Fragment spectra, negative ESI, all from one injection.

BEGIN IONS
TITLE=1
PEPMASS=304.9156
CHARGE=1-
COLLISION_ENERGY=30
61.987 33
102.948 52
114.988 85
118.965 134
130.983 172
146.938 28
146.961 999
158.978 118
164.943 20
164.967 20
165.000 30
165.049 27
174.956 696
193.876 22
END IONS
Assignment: Likely inorganic or metal-containing ion. (p = 0.80). Eluted at 293 s.

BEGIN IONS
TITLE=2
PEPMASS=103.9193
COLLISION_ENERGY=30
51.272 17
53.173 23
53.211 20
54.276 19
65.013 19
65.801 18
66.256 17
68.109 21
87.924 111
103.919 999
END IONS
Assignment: Likely inorganic or metal-containing ion. A better scan would help confirm this. (p = 0.78). Eluted at 290 s.

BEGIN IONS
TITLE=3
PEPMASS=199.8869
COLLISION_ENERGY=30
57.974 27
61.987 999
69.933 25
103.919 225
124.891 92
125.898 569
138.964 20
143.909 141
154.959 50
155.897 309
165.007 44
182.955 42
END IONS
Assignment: Likely inorganic or metal-containing ion. (p = 0.80). Eluted at 281 s.

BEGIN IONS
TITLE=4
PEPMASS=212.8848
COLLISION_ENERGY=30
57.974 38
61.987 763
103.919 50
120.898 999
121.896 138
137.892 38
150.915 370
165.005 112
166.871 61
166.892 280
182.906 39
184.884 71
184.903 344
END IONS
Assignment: Likely inorganic or metal-containing ion. (p = 0.80). Eluted at 287 s.

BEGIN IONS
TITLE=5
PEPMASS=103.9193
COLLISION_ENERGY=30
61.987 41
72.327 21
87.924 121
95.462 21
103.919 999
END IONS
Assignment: Likely inorganic or metal-containing ion. A better scan would help confirm this. (p = 0.78). Eluted at 282 s.

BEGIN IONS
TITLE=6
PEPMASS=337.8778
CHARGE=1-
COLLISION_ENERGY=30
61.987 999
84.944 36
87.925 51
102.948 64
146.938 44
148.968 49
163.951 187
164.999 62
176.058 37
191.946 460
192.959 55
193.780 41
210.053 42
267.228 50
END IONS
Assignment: Likely inorganic or metal-containing ion. (p = 0.80). Eluted at 295 s.

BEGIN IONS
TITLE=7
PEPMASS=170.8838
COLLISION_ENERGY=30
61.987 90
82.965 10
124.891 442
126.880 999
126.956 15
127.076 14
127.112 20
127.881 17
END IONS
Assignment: Likely inorganic or metal-containing ion. (p = 0.80) The spectrum may be mixed. Eluted at 279 s.

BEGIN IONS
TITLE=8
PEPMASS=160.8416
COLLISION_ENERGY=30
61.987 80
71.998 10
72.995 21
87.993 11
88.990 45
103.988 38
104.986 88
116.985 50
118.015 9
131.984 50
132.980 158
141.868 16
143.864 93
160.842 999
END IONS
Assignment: Likely inorganic or metal-containing ion. (p = 0.80). Eluted at 281 s.

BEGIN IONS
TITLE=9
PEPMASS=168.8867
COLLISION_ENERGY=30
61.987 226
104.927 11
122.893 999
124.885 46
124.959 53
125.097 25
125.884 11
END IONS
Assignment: Likely inorganic or metal-containing ion. (p = 0.80). Eluted at 288 s.

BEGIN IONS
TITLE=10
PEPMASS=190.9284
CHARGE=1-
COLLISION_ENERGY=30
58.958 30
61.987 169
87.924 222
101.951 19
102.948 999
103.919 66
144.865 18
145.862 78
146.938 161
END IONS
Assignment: Likely inorganic or metal-containing ion. (p = 0.80). Eluted at 289 s.

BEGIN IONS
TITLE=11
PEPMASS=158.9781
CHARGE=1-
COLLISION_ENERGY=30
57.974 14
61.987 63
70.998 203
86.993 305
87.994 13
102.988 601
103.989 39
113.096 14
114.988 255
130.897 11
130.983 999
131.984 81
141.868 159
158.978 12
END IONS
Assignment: Precursor loses CO to 130.983, CO2 to 114.988. No formula scored well. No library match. Eluted at 286 s.

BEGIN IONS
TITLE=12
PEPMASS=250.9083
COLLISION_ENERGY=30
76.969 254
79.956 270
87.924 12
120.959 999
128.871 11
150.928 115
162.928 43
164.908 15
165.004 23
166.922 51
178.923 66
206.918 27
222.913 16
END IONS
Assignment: Likely inorganic or metal-containing ion. (p = 0.80) The spectrum may be mixed. Eluted at 294 s.

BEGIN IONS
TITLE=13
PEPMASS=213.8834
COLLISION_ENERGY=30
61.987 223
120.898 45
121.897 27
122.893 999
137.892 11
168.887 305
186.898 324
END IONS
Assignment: Likely inorganic or metal-containing ion. (p = 0.80). Eluted at 288 s.

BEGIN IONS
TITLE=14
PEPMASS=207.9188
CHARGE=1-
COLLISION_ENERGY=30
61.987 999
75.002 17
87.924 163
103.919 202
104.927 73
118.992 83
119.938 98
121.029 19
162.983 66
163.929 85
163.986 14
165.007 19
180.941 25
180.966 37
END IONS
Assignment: Likely inorganic or metal-containing ion. (p = 0.80). Eluted at 286 s.

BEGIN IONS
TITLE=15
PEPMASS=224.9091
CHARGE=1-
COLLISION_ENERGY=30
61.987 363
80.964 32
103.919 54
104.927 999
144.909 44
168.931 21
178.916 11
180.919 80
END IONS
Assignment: Likely inorganic or metal-containing ion. (p = 0.80). Eluted at 289 s.

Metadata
Mass spectrometer: Thermo Q Exactive Orbitrap
Method: negative mode, reversed phase
Run type: pooled QC
Run details: material: Cultured cells; chromatography: Reversed phase; Acquity UPLC HSS T3 (150 x 2.1mm,1.8um)
Study: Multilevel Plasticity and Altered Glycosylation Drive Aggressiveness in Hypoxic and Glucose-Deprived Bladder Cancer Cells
